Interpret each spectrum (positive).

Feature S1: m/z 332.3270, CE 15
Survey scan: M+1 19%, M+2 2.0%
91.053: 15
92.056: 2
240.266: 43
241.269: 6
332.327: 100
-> Likely Benzyl-dimethyl-tetradecylammonium, CCCCCCCCCCCCCC[N+](C)(C)Cc1ccccc1 or a close isomer (C23H42N, [M]+). Class: Benzene and substituted derivatives. A better scan would help confirm this. Retention time: 3.4 min.
Annotated peaks: 91.053: C7H7+ | 240.266: C16H34N+ loss of C7H8 | 332.327: precursor
Chance of each structure for C23H42N [M]+: Benzyl-dimethyl-tetradecylammonium, CCCCCCCCCCCCCC[N+](C)(C)Cc1ccccc1 86% | none of these 14%

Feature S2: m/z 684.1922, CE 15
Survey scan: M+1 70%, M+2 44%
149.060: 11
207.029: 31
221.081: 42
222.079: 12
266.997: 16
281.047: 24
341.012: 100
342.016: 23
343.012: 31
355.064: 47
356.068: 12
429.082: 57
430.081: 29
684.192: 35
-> Reads as siloxane background ion. A better scan would help confirm this. Retention time: 3.4 min.

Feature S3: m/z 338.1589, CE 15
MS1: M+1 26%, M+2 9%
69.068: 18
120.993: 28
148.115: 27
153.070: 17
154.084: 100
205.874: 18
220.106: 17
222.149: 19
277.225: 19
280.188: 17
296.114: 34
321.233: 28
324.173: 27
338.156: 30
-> Losses from the precursor: C3H6 to 296.114. Small ions: 69.068 C5H9+. No confident formula. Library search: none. Retention time: 3.5 min.

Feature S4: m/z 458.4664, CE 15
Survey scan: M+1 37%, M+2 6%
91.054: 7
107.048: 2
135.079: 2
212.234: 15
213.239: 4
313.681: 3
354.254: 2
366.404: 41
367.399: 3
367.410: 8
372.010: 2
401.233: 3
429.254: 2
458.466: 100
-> Ranked ion formulas (unconfirmed): C32H60N+ 0.09. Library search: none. Retention time: 3.7 min.

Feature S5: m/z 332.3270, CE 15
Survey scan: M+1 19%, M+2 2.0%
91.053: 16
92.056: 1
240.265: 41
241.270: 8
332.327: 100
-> Likely Benzyl-dimethyl-tetradecylammonium, CCCCCCCCCCCCCC[N+](C)(C)Cc1ccccc1 or a close isomer (C23H42N, [M]+). Class: Benzene and substituted derivatives. A better scan would help confirm this. Retention time: 3.4 min.
Annotated peaks: 91.053: C7H7+ | 240.265: C16H34N+ loss of C7H8 | 332.327: precursor
Chance of each structure for C23H42N [M]+: Benzyl-dimethyl-tetradecylammonium, CCCCCCCCCCCCCC[N+](C)(C)Cc1ccccc1 86% | none of these 14%

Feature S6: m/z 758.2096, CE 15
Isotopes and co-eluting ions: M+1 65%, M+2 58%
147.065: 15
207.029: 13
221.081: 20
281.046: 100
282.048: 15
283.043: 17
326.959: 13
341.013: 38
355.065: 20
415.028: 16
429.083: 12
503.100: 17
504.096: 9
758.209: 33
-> Reads as siloxane background ion. Retention time: 3.5 min.

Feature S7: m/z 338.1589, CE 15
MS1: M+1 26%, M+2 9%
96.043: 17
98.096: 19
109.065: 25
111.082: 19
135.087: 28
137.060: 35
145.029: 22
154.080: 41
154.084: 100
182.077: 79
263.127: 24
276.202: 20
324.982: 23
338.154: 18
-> Losses from the precursor: C2H5NO2 to 263.127. Small ions: 98.096 C6H12N+. No confident formula. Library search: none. Retention time: 3.5 min.

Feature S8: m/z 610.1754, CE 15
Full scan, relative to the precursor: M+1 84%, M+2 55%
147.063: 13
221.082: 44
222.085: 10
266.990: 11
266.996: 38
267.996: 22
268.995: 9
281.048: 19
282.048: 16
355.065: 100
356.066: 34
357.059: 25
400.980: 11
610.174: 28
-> Reads as siloxane background ion. Retention time: 3.7 min.

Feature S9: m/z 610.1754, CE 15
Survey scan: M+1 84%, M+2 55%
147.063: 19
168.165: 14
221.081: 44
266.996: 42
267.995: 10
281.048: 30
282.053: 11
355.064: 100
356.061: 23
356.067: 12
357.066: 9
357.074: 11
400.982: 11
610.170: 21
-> Reads as siloxane background ion. A better scan would help confirm this. Retention time: 3.7 min.

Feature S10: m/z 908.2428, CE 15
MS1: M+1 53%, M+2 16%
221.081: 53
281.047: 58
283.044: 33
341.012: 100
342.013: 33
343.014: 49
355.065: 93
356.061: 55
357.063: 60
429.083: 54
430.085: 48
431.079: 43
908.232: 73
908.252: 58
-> Reads as siloxane background ion. Retention time: 3.5 min.

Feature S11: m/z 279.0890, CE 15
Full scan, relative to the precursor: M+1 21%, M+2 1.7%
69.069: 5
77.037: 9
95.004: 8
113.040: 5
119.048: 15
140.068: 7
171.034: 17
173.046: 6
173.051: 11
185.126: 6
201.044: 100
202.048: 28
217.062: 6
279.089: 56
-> Losses from the precursor: C6H6 to 201.044. Small ions: 69.069 C5H9+. Ranked ion formulas (unconfirmed): C12H12FN4O3+ 0.14. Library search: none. Retention time: 3.5 min.

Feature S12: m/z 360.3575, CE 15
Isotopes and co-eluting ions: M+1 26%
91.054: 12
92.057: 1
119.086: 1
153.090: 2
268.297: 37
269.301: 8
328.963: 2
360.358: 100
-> Ranked ion formulas (unconfirmed): C25H46N+ 0.23. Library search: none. Retention time: 3.6 min.

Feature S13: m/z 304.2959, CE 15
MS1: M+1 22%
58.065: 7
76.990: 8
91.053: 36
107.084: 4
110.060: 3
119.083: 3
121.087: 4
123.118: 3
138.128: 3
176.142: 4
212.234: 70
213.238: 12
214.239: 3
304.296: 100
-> Small ions: 58.065 C3H8N+. Ranked ion formulas (unconfirmed): C21H38N+ 0.26. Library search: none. Retention time: 3.6 min.

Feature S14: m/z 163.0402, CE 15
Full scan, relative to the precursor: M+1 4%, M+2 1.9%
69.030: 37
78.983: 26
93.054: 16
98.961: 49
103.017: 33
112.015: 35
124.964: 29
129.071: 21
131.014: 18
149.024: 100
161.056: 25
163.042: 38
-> Losses from the precursor: CH4O to 131.014. No confident formula. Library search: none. Retention time: 3.4 min.

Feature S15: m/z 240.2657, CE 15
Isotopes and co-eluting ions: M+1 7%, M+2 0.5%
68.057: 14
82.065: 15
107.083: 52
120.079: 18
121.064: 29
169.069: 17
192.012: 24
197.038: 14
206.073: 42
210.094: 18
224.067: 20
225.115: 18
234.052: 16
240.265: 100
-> No confident formula. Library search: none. Retention time: 3.5 min.

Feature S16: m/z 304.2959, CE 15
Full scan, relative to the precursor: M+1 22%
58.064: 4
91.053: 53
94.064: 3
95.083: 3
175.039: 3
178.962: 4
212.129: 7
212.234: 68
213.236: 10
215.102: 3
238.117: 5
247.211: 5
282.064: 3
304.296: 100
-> Small ions: 58.064 C3H8N+. Ranked ion formulas (unconfirmed): C21H38N+ 0.25. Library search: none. Retention time: 3.6 min.

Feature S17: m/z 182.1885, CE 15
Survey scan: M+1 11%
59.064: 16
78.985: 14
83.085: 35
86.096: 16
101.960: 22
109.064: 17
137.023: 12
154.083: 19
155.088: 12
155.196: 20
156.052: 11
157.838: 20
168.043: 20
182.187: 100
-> Small ions: 86.096 C5H12N+, 83.085 C6H11+. Often a marker: 86.096 (leucine or isoleucine immonium); isomers are possible. No confident formula. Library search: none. Retention time: 3.4 min.

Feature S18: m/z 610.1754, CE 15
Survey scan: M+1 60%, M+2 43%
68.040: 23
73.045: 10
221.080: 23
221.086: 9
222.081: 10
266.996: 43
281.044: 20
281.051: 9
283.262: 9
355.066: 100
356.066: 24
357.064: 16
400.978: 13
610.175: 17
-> Reads as siloxane background ion. Retention time: 3.3 min.

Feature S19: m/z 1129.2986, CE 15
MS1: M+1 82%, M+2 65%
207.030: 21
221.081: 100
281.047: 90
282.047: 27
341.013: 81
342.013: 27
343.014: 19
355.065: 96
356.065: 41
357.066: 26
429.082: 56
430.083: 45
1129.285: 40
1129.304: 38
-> Reads as siloxane background ion. Retention time: 3.7 min.

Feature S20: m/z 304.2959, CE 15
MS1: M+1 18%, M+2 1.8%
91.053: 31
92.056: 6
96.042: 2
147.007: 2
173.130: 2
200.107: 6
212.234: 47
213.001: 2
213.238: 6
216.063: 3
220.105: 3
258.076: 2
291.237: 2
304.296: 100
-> Ranked ion formulas (unconfirmed): C16H38N3O2+ 0.32; C21H38N+ 0.15. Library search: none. Retention time: 3.4 min.

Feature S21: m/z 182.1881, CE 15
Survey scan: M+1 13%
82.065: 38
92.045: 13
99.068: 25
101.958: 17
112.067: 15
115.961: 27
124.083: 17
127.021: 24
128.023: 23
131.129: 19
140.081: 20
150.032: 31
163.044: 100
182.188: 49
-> No confident formula. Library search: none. Retention time: 3.6 min.

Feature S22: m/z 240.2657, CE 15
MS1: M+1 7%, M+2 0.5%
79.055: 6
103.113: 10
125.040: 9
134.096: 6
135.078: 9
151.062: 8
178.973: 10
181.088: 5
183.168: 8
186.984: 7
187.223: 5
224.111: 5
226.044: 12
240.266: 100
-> No confident formula. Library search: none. Retention time: 3.5 min.

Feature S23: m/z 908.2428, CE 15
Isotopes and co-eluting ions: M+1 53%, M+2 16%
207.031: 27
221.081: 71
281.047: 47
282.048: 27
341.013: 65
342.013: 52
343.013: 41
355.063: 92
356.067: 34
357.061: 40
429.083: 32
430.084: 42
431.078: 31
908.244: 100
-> Reads as siloxane background ion. A better scan would help confirm this. Retention time: 3.5 min.

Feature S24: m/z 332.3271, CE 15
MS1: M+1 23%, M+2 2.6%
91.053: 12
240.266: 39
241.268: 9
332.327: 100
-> Ranked ion formulas (unconfirmed): C23H42N+ 0.18. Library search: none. Retention time: 3.6 min.

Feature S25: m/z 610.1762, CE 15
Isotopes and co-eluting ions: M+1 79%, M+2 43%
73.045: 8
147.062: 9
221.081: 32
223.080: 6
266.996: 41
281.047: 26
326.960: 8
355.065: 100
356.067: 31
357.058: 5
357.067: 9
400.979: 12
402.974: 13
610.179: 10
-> Reads as siloxane background ion. Retention time: 3.5 min.

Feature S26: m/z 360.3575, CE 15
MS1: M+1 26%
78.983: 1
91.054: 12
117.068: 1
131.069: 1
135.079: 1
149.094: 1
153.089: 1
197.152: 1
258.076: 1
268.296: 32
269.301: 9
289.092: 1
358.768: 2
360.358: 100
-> Ranked ion formulas (unconfirmed): C25H46N+ 0.15. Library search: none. Retention time: 3.5 min.

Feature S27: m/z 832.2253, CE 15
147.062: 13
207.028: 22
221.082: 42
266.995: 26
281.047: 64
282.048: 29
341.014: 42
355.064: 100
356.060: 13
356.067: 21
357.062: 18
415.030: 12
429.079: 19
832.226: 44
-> Reads as siloxane background ion. Retention time: 3.4 min.

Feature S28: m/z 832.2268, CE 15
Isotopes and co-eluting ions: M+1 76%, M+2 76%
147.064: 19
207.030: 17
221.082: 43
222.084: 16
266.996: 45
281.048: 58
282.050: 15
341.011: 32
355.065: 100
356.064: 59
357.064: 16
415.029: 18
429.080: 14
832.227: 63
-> Reads as siloxane background ion. Retention time: 3.7 min.

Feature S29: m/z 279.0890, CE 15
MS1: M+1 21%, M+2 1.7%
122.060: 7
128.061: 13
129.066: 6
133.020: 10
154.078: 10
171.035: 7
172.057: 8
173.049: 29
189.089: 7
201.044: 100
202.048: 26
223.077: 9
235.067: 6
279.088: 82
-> Ranked ion formulas (unconfirmed): C12H12FN4O3+ 0.14. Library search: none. Retention time: 3.5 min.

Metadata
MS platform: Waters SYNAPT G2-S
